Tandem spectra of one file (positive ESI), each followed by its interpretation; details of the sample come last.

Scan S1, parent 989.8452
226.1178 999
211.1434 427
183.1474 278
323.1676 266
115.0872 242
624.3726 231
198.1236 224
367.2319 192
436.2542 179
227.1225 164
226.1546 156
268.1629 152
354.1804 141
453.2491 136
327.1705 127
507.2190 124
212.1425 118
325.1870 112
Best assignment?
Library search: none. No confident formula. Small ions: 115.0872 C5H11N2O+. It comes off at 5.0 min.

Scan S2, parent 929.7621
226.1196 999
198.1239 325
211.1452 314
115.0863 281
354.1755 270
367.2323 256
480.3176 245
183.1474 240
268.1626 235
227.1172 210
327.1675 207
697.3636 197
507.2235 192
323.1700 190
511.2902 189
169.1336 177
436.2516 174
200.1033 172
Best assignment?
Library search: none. No confident formula. Small ions: 169.1336 C9H17N2O+, 115.0863 C5H11N2O+. It comes off at 5.0 min.

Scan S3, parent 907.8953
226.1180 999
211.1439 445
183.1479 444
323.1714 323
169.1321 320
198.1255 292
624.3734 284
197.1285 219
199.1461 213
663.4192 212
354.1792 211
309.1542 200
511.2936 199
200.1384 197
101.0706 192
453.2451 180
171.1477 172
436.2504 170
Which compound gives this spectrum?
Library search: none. No confident formula. Small ions: 101.0706 C4H9N2O+. It comes off at 5.0 min.

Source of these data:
Organism or sample type: Homo sapiens
Acquired on: maXis
Sample metadata: material: breast milk; method: positive ESI, C18 RP-UPLC, maXis Impact, 5 uL injection; extract: methanol-water (4:1); clinical group: healthy
Keywords: breast milk, GNPS, SEED CMI
Accession: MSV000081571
